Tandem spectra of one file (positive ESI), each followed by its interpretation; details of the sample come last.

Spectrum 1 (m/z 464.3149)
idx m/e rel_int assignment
1 81.077 16
2 83.093 7
3 84.087 17
4 98.990 26
5 155.016 8
6 292.302 100 C20H38N+
7 293.307 23
8 310.312 26 C20H40NO+
9 311.314 7
10 464.314 23 C23H47NO6P+ (precursor)
Annotation: Likely the lipid LPE O-18:2 (C23H46NO6P, [M+H]+). Retention 217 s.

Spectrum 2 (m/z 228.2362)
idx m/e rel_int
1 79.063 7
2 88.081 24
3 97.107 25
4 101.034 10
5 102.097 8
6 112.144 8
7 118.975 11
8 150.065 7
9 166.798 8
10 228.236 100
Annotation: No annotation. Retention 226 s.

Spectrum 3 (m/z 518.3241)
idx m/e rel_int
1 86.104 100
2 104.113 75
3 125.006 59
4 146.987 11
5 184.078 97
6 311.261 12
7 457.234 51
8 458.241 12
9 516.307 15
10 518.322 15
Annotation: The ion is C26H49NO7P+. Much of the strong signal is not assigned to this ion. Retention 200 s.

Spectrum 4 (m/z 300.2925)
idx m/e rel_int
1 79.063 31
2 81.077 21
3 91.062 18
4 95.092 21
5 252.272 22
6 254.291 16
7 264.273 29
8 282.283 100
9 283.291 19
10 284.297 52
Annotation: The ion is C18H38NO2+. A better scan would help confirm this. Retention 196 s.

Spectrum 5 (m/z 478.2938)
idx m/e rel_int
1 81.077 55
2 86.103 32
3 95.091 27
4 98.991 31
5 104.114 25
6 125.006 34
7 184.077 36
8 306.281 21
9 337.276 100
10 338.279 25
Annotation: The ion is C23H45NO7P+. Retention 204 s.

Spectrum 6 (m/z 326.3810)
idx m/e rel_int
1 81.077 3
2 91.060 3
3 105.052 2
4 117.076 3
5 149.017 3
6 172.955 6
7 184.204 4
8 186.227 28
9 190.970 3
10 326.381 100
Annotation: Tentative composition C22H48N+. A better scan would help confirm this. Retention 223 s.

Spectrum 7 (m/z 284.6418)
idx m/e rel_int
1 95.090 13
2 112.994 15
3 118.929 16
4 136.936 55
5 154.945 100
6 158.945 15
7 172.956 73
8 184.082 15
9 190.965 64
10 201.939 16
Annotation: Reads as inorganic or metal-containing ion. A better scan would help confirm this. Retention 220 s.

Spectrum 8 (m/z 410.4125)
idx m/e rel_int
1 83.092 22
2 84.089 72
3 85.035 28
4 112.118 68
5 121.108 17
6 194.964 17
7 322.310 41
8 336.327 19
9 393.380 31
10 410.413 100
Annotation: The ion is C25H52N3O+. A better scan would help confirm this. Much of the strong signal is not assigned to this ion. Retention 183 s.

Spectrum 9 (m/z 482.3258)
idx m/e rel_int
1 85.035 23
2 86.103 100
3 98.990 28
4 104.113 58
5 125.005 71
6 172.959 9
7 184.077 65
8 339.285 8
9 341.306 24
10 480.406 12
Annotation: Tentative composition C23H49NO7P+. This ion alone may not settle the call. Much of the strong signal is not assigned to this ion. Retention 225 s.

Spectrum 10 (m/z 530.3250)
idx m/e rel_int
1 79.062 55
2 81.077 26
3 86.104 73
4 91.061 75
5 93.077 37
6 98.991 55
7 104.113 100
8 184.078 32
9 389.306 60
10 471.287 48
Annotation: The ion is C27H49NO7P+. A better scan would help confirm this. Retention 218 s.

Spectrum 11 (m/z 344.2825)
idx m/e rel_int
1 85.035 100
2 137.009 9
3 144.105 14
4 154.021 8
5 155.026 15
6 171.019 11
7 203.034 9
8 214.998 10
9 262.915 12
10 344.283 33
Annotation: Tentative composition C19H38NO4+. A better scan would help confirm this. Much of the strong signal is not assigned to this ion. Retention 185 s.

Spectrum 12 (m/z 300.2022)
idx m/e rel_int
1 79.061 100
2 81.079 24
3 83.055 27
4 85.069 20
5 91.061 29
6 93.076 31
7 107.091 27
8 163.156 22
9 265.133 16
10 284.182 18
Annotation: Fragments with one fitting formula: 163.156 C6H19N4O+. Retention 174 s.

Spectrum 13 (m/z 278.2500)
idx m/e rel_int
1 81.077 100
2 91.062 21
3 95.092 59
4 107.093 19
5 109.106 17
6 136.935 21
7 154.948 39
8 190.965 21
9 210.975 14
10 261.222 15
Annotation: Tentative composition C18H32NO+. A better scan would help confirm this. Much of the strong signal is not assigned to this ion. Retention 229 s.

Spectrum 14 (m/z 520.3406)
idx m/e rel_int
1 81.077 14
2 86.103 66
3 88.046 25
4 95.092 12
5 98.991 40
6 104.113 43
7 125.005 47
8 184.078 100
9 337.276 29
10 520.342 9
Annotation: Tentatively the lipid LPC 18:2 (C26H50NO7P, [M+H]+). Much of the strong signal is not assigned to this ion. Retention 224 s.

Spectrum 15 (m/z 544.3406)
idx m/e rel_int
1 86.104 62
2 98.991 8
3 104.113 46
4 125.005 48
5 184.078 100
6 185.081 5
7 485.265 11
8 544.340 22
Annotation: Tentatively the lipid LPC 20:4 (C28H50NO7P, [M+H]+). Much of the strong signal is not assigned to this ion. Retention 213 s.

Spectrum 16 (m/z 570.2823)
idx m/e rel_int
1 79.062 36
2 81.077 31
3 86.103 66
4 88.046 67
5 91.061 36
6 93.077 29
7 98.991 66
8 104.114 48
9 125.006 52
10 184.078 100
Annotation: Tentatively the lipid LPS 22:6 (C28H44NO9P, [M+H]+). Much of the strong signal is not assigned to this ion. Retention 230 s.

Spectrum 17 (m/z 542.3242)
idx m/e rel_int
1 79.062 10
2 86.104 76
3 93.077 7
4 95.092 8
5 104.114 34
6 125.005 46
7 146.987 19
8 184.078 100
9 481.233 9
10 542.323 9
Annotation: Tentatively the lipid LPC 20:5 (C28H48NO7P, [M+H]+). Much of the strong signal is not assigned to this ion. Retention 201 s.

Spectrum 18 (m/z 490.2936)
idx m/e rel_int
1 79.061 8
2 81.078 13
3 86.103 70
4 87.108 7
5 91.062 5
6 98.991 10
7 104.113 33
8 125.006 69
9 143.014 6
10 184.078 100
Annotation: Tentative composition C24H45NO7P+. Much of the strong signal is not assigned to this ion. Retention 190 s.

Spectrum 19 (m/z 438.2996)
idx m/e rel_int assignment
1 84.088 18
2 98.990 28
3 125.008 6
4 155.015 12
5 266.287 100 C18H36N+
6 267.290 20
7 284.298 31 C18H38NO+
8 364.265 5 C18H39NO4P+ loss of C3H6O2
9 420.290 6 C21H43NO5P+ loss of H2O
10 438.300 45 C21H45NO6P+ (precursor)
Annotation: Tentatively the lipid LPE O-16:1 (C21H44NO6P, [M+H]+). A better scan would help confirm this. Retention 214 s.

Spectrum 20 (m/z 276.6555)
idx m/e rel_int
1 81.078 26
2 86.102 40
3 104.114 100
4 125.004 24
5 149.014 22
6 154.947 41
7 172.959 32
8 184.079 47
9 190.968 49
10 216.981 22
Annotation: Reads as inorganic or metal-containing ion. A better scan would help confirm this. Retention 209 s.

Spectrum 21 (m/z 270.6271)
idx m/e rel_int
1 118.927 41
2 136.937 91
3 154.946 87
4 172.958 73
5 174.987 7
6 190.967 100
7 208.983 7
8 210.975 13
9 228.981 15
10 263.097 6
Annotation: Reads as inorganic or metal-containing ion. Retention 203 s.

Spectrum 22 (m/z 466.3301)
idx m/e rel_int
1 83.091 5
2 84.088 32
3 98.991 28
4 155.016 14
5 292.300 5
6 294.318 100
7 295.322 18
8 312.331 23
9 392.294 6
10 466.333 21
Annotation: The ion is C23H49NO6P+. A better scan would help confirm this. Retention 227 s.

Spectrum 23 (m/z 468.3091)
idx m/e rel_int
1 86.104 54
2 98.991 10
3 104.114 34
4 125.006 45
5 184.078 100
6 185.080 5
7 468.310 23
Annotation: The ion is C22H47NO7P+. Much of the strong signal is not assigned to this ion. Retention 195 s.

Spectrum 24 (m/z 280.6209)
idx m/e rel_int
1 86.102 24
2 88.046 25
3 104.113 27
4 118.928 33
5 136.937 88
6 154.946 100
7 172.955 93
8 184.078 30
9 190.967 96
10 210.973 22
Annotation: Reads as inorganic or metal-containing ion. Retention 222 s.

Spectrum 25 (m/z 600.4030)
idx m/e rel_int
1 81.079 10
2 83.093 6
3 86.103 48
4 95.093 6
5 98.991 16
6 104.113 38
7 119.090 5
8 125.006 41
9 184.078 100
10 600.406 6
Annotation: The ion is C32H59NO7P+. A better scan would help confirm this. Much of the strong signal is not assigned to this ion. Retention 228 s.

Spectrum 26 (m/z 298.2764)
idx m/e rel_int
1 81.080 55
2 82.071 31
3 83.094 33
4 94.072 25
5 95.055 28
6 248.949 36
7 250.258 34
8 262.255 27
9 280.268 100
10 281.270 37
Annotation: Neutral losses: H2O to 280.268, 2 H2O to 262.255. Retention 186 s.

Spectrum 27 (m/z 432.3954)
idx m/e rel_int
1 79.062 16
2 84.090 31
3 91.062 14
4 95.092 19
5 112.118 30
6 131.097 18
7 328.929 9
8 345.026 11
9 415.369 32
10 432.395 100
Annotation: Neutral losses: NH3 to 415.369. Retention 177 s.

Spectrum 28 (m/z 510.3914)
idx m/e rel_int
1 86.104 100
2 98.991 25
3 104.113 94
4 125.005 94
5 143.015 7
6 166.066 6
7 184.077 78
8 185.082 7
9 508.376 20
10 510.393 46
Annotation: The ion is C26H57NO6P+. Much of the strong signal is not assigned to this ion. Retention 226 s.

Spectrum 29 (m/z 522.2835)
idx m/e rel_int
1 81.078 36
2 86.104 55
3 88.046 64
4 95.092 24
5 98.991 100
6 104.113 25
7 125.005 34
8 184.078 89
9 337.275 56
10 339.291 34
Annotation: Tentative composition C24H45NO9P+. Much of the strong signal is not assigned to this ion. Retention 232 s.

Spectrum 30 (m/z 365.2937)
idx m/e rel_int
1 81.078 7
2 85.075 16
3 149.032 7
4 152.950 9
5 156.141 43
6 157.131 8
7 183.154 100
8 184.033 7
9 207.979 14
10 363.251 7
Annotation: Tentative composition C20H37N4O2+. This ion alone may not settle the call. Much of the strong signal is not assigned to this ion. Retention 163 s.

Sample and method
Organism or sample type: Mus musculus
Acquired on: impact
Sample metadata: material: ear tissue, lesion site or matched center; time: 8 weeks post-infection; treatment: Leishmania major infection; extract: aqueous (50% methanol)
Project: Leishmania major ear infection Apr 2017
Accession: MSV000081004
